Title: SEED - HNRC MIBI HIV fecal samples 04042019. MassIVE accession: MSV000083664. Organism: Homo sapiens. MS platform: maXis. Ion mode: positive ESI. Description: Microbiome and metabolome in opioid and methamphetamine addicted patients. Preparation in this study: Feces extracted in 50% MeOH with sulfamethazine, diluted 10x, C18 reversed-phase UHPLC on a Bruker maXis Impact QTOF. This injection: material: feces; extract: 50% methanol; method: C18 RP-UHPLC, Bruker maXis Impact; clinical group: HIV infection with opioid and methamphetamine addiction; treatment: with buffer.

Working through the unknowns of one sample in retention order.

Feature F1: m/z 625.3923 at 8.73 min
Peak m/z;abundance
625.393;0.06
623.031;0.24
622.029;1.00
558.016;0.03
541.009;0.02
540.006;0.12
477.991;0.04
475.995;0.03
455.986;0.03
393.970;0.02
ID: Tentative composition C34H57O10+. The call may need more than this one scan. Much of the strong signal is not assigned to this ion.

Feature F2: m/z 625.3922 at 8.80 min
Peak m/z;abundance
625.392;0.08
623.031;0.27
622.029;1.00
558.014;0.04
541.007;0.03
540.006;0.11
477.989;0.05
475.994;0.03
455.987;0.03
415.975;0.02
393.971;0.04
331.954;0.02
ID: Tentative composition C34H57O10+. The call may need more than this one scan. Much of the strong signal is not assigned to this ion.

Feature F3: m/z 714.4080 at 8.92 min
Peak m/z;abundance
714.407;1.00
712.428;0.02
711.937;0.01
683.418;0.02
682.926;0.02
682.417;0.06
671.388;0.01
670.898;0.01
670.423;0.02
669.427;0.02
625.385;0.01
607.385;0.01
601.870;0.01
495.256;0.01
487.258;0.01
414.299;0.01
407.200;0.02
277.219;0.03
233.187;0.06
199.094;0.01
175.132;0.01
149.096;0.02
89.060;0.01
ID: By mass alone: 149.096 C10H13O+, 89.060 C4H9O2+. Possible markers: 89.060 (polyethylene glycol unit). No confident formula. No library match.

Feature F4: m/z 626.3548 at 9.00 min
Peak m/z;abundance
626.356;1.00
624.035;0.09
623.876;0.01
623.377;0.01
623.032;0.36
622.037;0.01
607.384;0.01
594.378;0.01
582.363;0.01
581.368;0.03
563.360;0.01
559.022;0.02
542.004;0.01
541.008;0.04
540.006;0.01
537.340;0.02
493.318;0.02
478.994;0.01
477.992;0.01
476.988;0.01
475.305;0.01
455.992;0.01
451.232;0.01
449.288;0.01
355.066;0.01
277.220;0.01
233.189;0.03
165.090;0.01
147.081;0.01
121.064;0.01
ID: Tentative composition C32H52NO11+. A better scan would help confirm this.

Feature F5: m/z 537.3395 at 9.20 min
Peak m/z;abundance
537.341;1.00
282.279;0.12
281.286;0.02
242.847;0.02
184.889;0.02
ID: Tentative composition C28H50NaO8+. This ion alone may not settle the call.

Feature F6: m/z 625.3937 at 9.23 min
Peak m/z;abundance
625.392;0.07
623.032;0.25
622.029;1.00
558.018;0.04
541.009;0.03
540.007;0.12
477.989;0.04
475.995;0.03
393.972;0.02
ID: Tentative composition C32H58NaO10+. This ion alone may not settle the call. Much of the strong signal is not assigned to this ion.

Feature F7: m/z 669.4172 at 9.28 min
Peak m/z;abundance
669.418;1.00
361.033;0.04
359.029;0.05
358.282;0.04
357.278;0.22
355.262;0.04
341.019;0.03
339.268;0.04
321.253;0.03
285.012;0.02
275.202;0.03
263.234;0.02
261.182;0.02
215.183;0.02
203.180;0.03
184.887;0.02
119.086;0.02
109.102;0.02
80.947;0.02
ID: Tentative composition C34H62NaO11+. This ion alone may not settle the call.
Peak assignments: m/z 669.418 C34H62NaO11+ (precursor); m/z 357.278 C24H37O2+; m/z 339.268 C24H35O+; m/z 263.234 C16H32NaO+; m/z 261.182 C15H26NaO2+; m/z 203.180 C15H23+; m/z 119.086 C9H11+

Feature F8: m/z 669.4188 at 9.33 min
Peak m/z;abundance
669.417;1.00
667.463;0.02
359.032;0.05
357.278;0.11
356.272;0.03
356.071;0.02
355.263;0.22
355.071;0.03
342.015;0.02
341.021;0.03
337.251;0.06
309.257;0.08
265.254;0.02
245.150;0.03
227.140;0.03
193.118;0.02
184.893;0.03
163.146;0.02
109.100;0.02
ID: Likely formula C34H62O11 ([M+Na]+, ion C34H62NaO11+). This ion alone may not settle the call.
Peak assignments: m/z 669.417 C34H62NaO11+ (precursor); m/z 357.278 C24H37O2+; m/z 356.272 C24H36O2+•; m/z 355.263 C24H35O2+; m/z 337.251 C24H33O+; m/z 309.257 C23H33+; m/z 245.150 C14H22NaO2+; m/z 227.140 C14H20NaO+; m/z 109.100 C8H13+

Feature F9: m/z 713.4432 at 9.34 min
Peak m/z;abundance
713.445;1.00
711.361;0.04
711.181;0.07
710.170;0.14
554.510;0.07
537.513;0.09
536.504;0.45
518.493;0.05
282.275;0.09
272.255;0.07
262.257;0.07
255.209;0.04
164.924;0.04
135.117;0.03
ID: Tentative composition C36H66NaO12+. This ion alone may not settle the call.

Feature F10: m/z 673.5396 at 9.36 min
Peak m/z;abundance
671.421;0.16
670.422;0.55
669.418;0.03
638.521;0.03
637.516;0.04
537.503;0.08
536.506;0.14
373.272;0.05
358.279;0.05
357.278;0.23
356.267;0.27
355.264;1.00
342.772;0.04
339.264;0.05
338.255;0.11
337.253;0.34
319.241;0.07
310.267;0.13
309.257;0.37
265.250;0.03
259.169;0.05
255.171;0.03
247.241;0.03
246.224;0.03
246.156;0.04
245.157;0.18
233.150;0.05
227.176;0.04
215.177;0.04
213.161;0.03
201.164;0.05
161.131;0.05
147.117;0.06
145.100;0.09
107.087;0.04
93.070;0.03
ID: Tentative composition C42H73O6+. Likely class: Steroids and steroid derivatives.
Peak assignments: m/z 637.516 C42H69O4+ loss of 2 H2O; m/z 537.503 C38H65O+ loss of C4H8O5; m/z 357.278 C24H37O2+; m/z 355.264 C24H35O2+; m/z 337.253 C24H33O+; m/z 319.241 C24H31+; m/z 309.257 C23H33+; m/z 259.169 C17H23O2+; m/z 201.164 C15H21+; m/z 147.117 C11H15+; m/z 145.100 C11H13+

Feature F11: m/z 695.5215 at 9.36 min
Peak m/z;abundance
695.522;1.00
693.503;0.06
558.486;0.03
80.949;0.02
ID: Tentative composition C42H72NaO6+. A better scan would help confirm this.

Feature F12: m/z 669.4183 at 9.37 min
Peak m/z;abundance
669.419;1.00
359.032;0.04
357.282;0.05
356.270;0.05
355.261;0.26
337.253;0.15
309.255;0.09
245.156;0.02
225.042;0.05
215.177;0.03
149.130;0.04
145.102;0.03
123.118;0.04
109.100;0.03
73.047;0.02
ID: Likely formula C34H62O11 ([M+Na]+, ion C34H62NaO11+). Likely class: Benzene and substituted derivatives. This ion alone may not settle the call.
Peak assignments: m/z 669.419 C34H62NaO11+ (precursor); m/z 356.270 C24H36O2+•; m/z 355.261 C22H36NaO2+; m/z 337.253 C24H33O+; m/z 145.102 C11H13+

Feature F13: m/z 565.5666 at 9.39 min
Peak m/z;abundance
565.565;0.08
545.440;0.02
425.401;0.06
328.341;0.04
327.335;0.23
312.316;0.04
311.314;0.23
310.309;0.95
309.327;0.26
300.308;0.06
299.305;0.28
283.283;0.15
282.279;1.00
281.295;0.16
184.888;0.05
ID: [M+H]+ of C36H72N2O2; probably N-[2-(hexadecanoylamino)ethyl]octadecanamide, CCCCCCCCCCCCCCCCCC(=O)NCCNC(=O)CCCCCCCCCCCCCCC or a near isomer. Likely class: Fatty Acyls.
Possible structures for C36H72N2O2 [M+H]+ (probability): N-[2-(hexadecanoylamino)ethyl]octadecanamide, CCCCCCCCCCCCCCCCCC(=O)NCCNC(=O)CCCCCCCCCCCCCCC 0.73; other 0.27
Peak assignments: m/z 565.565 C36H73N2O2+ (precursor); m/z 310.309 C20H40NO+; m/z 309.327 C20H41N2+; m/z 299.305 C18H39N2O+; m/z 282.279 C18H36NO+; m/z 281.295 C18H37N2+

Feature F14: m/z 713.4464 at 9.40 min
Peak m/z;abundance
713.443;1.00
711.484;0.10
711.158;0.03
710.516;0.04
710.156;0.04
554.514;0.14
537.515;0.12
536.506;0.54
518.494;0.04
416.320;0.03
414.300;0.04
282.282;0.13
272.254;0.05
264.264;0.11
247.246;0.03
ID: Tentative composition C36H66NaO12+. This ion alone may not settle the call. Much of the strong signal is not assigned to this ion.

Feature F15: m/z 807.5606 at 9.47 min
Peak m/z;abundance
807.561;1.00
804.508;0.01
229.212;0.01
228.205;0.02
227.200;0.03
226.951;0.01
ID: Tentative composition C44H80NaO11+. This ion alone may not settle the call.

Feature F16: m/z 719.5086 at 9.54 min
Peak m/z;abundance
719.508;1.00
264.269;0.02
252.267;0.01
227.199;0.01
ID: Tentative composition C40H72NaO9+. This ion alone may not settle the call.
